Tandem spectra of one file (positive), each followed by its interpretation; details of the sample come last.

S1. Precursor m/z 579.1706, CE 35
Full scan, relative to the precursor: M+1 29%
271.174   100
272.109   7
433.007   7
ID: Tentative composition C27H31O14+. A better scan would help confirm this. Some main peaks are unassigned, so the spectrum may be mixed. Retention time: 23.2 min.

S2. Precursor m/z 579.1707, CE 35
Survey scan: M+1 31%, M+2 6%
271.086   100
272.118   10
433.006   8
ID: Tentative composition C27H31O14+. A better scan would help confirm this. Some main peaks are unassigned, so the spectrum may be mixed. Retention time: 23.2 min.

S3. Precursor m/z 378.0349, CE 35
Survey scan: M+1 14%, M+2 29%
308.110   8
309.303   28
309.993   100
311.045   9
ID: Likely inorganic or metal-containing ion. A better scan would help confirm this. Retention time: 23.1 min.

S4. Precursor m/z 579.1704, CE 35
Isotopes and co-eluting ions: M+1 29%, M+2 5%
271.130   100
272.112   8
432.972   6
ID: Tentative composition C27H31O14+. A better scan would help confirm this. Retention time: 23.3 min.
Possible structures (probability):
  21% Rhoifolin, CC1OC(OC2C(Oc3cc(O)c4c(=O)cc(-c5ccc(O)cc5)oc4c3)OC(CO)C(O)C2O)C(O)C(O)C1O as [M+H]+
  4% pelargonidin-3-O-rutinoside, CC1OC(OCC2OC(Oc3cc4c(O)cc(O)cc4[o+]c3-c3ccc(O)cc3)C(O)C(O)C2O)C(O)C(O)C1O as [M]+
  75% not listed
Peak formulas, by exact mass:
  271.130 C17H19O3+

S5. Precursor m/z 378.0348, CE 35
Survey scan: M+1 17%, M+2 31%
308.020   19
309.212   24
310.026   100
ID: Likely inorganic or metal-containing ion. A better scan would help confirm this. Retention time: 23.1 min.

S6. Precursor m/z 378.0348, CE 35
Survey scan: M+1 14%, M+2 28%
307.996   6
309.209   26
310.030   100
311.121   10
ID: Likely inorganic or metal-containing ion. A better scan would help confirm this. Retention time: 23.0 min.

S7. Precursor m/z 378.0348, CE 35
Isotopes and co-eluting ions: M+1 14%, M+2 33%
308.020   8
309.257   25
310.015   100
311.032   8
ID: Likely inorganic or metal-containing ion. A better scan would help confirm this. Retention time: 23.1 min.

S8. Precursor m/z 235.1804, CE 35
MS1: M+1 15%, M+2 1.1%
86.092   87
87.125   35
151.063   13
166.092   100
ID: Tentative composition C14H23N2O+. Some main peaks are unassigned, so the spectrum may be mixed. Retention time: 23.0 min.

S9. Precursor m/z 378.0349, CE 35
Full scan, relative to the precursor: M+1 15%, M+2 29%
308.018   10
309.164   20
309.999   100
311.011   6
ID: Likely inorganic or metal-containing ion. A better scan would help confirm this. Retention time: 23.0 min.

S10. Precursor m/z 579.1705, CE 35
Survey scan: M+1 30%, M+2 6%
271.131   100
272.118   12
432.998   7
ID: Tentative composition C27H31O14+. A better scan would help confirm this. Retention time: 23.3 min.
Possible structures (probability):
  21% Rhoifolin, CC1OC(OC2C(Oc3cc(O)c4c(=O)cc(-c5ccc(O)cc5)oc4c3)OC(CO)C(O)C2O)C(O)C(O)C1O as [M+H]+
  4% pelargonidin-3-O-rutinoside, CC1OC(OCC2OC(Oc3cc4c(O)cc(O)cc4[o+]c3-c3ccc(O)cc3)C(O)C(O)C2O)C(O)C(O)C1O as [M]+
  75% not listed
Peak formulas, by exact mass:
  271.131 C17H19O3+

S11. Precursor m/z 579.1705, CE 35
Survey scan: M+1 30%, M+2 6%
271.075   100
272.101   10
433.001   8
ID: Tentative composition C27H31O14+. A better scan would help confirm this. Retention time: 23.3 min.
Possible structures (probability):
  21% Rhoifolin, CC1OC(OC2C(Oc3cc(O)c4c(=O)cc(-c5ccc(O)cc5)oc4c3)OC(CO)C(O)C2O)C(O)C(O)C1O as [M+H]+
  4% pelargonidin-3-O-rutinoside, CC1OC(OCC2OC(Oc3cc4c(O)cc(O)cc4[o+]c3-c3ccc(O)cc3)C(O)C(O)C2O)C(O)C(O)C1O as [M]+
  75% not listed
Peak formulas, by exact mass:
  271.075 C19H11O2+

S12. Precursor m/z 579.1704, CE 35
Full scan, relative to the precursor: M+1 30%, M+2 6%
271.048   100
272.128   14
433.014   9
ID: Tentative composition C27H31O14+. A better scan would help confirm this. Some main peaks are unassigned, so the spectrum may be mixed. Retention time: 23.2 min.

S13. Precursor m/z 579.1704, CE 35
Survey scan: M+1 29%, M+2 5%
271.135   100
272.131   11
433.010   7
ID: Tentative composition C27H31O14+. A better scan would help confirm this. Retention time: 23.3 min.
Possible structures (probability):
  21% Rhoifolin, CC1OC(OC2C(Oc3cc(O)c4c(=O)cc(-c5ccc(O)cc5)oc4c3)OC(CO)C(O)C2O)C(O)C(O)C1O as [M+H]+
  4% pelargonidin-3-O-rutinoside, CC1OC(OCC2OC(Oc3cc4c(O)cc(O)cc4[o+]c3-c3ccc(O)cc3)C(O)C(O)C2O)C(O)C(O)C1O as [M]+
  75% not listed
Peak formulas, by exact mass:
  271.135 C17H19O3+

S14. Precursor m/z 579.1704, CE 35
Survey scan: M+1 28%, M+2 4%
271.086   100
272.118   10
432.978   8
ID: Tentative composition C27H31O14+. A better scan would help confirm this. Some main peaks are unassigned, so the spectrum may be mixed. Retention time: 23.3 min.

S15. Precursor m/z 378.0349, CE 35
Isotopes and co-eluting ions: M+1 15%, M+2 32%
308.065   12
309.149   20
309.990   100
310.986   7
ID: Likely inorganic or metal-containing ion. A better scan would help confirm this. Retention time: 23.0 min.

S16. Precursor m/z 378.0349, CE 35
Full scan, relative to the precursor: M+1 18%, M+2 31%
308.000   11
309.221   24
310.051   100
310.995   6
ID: Likely inorganic or metal-containing ion. A better scan would help confirm this. Retention time: 23.2 min.

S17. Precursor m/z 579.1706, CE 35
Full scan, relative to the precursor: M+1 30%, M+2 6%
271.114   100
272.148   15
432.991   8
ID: Tentative composition C27H31O14+. A better scan would help confirm this. Retention time: 23.3 min.
Possible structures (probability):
  21% Rhoifolin, CC1OC(OC2C(Oc3cc(O)c4c(=O)cc(-c5ccc(O)cc5)oc4c3)OC(CO)C(O)C2O)C(O)C(O)C1O as [M+H]+
  4% pelargonidin-3-O-rutinoside, CC1OC(OCC2OC(Oc3cc4c(O)cc(O)cc4[o+]c3-c3ccc(O)cc3)C(O)C(O)C2O)C(O)C(O)C1O as [M]+
  75% not listed
Peak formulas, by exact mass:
  271.114 C20H15O+

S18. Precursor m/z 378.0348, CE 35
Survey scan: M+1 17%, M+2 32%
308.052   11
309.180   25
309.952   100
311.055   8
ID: Likely inorganic or metal-containing ion. A better scan would help confirm this. Retention time: 23.3 min.

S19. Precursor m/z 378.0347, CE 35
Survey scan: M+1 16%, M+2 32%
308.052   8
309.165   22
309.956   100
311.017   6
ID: Likely inorganic or metal-containing ion. A better scan would help confirm this. Retention time: 23.2 min.

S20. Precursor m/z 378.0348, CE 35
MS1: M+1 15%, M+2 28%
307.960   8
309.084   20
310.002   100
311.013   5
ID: Likely inorganic or metal-containing ion. A better scan would help confirm this. Retention time: 23.3 min.

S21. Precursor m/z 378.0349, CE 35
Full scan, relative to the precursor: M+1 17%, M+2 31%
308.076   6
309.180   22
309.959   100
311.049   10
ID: Likely inorganic or metal-containing ion. A better scan would help confirm this. Retention time: 22.9 min.

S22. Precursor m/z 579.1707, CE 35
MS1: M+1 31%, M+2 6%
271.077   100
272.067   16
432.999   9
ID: Tentative composition C27H31O14+. A better scan would help confirm this. Retention time: 23.2 min.
Possible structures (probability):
  21% Rhoifolin, CC1OC(OC2C(Oc3cc(O)c4c(=O)cc(-c5ccc(O)cc5)oc4c3)OC(CO)C(O)C2O)C(O)C(O)C1O as [M+H]+
  4% pelargonidin-3-O-rutinoside, CC1OC(OCC2OC(Oc3cc4c(O)cc(O)cc4[o+]c3-c3ccc(O)cc3)C(O)C(O)C2O)C(O)C(O)C1O as [M]+
  75% not listed
Peak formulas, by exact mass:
  271.077 C19H11O2+

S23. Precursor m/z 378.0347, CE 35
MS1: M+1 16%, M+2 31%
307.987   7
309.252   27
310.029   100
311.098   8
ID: Likely inorganic or metal-containing ion. A better scan would help confirm this. Retention time: 23.4 min.

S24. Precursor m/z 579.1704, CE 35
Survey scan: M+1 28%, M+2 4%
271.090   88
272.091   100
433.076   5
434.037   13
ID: Tentative composition C27H31O14+. A better scan would help confirm this. Some main peaks are unassigned, so the spectrum may be mixed. Retention time: 23.4 min.

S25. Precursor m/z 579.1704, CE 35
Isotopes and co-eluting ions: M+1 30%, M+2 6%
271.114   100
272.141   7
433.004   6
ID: Tentative composition C27H31O14+. A better scan would help confirm this. Retention time: 23.2 min.
Possible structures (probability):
  21% Rhoifolin, CC1OC(OC2C(Oc3cc(O)c4c(=O)cc(-c5ccc(O)cc5)oc4c3)OC(CO)C(O)C2O)C(O)C(O)C1O as [M+H]+
  4% pelargonidin-3-O-rutinoside, CC1OC(OCC2OC(Oc3cc4c(O)cc(O)cc4[o+]c3-c3ccc(O)cc3)C(O)C(O)C2O)C(O)C(O)C1O as [M]+
  75% not listed
Peak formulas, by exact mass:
  271.114 C20H15O+

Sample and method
Listed for the study as a whole: Jatropha curcas, blank sample
MS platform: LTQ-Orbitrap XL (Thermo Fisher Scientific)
Run details: organism: Jatropha curcas; tissue: fruit; dev stage: stage 1 (female flower-buds)
Study: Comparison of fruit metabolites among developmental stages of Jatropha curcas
